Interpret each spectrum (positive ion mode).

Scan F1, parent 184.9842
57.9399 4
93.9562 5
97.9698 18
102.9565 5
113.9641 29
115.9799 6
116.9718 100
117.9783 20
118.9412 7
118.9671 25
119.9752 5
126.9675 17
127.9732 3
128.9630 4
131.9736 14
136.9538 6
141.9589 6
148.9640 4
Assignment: Likely inorganic or metal-containing ion. (p = 0.80). It comes off at 12.3 min.

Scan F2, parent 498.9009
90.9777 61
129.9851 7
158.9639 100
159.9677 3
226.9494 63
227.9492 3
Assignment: Reads as salt cluster ion (C7H3O10F6Na6+). (p = 0.96). It comes off at 12.0 min.

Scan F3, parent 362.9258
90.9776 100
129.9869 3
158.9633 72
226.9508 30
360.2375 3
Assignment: Likely inorganic or metal-containing ion. (p = 0.80). It comes off at 12.0 min.

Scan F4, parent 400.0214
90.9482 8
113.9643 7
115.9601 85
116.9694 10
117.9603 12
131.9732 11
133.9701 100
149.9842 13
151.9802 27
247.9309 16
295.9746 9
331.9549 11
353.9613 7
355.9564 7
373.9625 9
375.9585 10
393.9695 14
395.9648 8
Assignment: Likely inorganic or metal-containing ion. (p = 0.80). It comes off at 12.5 min.

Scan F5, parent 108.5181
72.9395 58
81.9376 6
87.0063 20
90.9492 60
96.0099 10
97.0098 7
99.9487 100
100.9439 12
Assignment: Likely inorganic or metal-containing ion. A better scan would help confirm this. (p = 0.77). It comes off at 12.4 min.

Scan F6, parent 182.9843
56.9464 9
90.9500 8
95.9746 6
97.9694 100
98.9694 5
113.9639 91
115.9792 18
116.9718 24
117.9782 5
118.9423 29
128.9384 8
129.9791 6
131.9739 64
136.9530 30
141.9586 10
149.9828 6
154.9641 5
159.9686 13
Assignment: Likely inorganic or metal-containing ion. (p = 0.80). It comes off at 12.4 min.

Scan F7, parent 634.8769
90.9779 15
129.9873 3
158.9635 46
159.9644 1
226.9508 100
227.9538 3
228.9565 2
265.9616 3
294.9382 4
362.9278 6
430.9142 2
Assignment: Likely inorganic or metal-containing ion. (p = 0.80). It comes off at 11.8 min.

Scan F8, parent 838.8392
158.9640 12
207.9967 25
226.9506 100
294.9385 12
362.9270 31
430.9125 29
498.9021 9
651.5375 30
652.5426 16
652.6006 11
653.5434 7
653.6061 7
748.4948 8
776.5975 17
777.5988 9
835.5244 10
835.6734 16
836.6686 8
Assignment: Reads as salt cluster ion (C12H8O20F6Na11+). A better scan would help confirm this. (p = 0.88). It comes off at 12.2 min.

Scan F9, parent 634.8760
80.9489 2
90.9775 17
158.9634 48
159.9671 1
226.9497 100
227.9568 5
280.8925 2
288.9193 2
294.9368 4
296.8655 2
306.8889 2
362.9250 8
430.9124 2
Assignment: Likely inorganic or metal-containing ion. (p = 0.80). It comes off at 12.2 min.

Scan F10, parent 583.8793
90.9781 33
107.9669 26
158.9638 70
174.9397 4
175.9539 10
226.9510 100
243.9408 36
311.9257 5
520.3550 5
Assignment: Likely inorganic or metal-containing ion. (p = 0.80). It comes off at 12.2 min.

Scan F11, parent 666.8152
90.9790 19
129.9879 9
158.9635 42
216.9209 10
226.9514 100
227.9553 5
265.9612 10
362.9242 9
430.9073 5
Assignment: Likely inorganic or metal-containing ion. (p = 0.80). It comes off at 11.9 min.

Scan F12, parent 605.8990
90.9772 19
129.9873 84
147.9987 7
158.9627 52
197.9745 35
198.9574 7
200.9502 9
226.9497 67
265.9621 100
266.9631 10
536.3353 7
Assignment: Likely inorganic or metal-containing ion. (p = 0.80). It comes off at 11.8 min.

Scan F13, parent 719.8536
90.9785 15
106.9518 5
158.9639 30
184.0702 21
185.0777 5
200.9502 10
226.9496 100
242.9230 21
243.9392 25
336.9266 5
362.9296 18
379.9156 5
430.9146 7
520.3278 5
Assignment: Reads as salt cluster ion (C9H9NO21Na11+). (p = 0.83). It comes off at 12.2 min.

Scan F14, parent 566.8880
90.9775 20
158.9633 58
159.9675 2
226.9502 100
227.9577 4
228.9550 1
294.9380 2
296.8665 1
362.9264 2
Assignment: Likely inorganic or metal-containing ion. (p = 0.80). It comes off at 12.2 min.

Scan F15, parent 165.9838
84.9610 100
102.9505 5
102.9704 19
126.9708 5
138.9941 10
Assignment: Likely inorganic or metal-containing ion. (p = 0.65). It comes off at 12.5 min.

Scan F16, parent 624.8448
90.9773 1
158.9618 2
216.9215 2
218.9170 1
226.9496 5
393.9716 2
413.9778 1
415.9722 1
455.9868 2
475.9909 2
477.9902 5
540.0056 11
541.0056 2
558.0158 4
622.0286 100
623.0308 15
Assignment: Likely inorganic or metal-containing ion. A better scan would help confirm this. (p = 0.78). It comes off at 12.1 min.

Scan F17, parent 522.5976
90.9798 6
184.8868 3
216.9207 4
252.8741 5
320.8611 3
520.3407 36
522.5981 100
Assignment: Ion formula probably C36H76N+. A better scan would help confirm this. It comes off at 12.1 min.

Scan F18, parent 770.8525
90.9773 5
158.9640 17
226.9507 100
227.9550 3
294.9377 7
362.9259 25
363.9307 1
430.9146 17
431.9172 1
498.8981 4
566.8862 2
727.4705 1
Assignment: Reads as salt cluster ion (C11H7O18F6Na10+). A better scan would help confirm this. (p = 0.88). It comes off at 12.2 min.

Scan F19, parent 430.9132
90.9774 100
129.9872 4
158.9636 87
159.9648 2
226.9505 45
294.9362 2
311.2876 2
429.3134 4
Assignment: Reads as salt cluster ion (C6H6O12Na7+). (p = 0.84). It comes off at 12.1 min.

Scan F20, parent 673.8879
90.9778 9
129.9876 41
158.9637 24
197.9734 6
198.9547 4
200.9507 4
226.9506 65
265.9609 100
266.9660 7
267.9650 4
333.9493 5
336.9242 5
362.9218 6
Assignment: Likely inorganic or metal-containing ion. (p = 0.80). It comes off at 11.7 min.

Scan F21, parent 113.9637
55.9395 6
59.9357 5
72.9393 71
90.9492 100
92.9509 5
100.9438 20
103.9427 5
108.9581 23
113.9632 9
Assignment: Likely inorganic or metal-containing ion. (p = 0.80). It comes off at 12.3 min.

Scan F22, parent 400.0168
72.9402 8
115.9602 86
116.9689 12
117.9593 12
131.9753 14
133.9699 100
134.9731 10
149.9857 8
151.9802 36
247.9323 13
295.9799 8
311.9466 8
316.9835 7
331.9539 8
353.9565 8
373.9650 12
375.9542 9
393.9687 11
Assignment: Likely inorganic or metal-containing ion. (p = 0.80). It comes off at 12.5 min.

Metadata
Sample origin: Mus musculus
Instrument: impact
Study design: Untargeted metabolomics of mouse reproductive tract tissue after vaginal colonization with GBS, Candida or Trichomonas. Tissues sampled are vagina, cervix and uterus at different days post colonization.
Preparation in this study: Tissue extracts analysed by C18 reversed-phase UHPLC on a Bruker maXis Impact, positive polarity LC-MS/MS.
Method: C18 RP-UHPLC positive maXis Impact
Treatment: Candida colonization
Material: cervix
Accession: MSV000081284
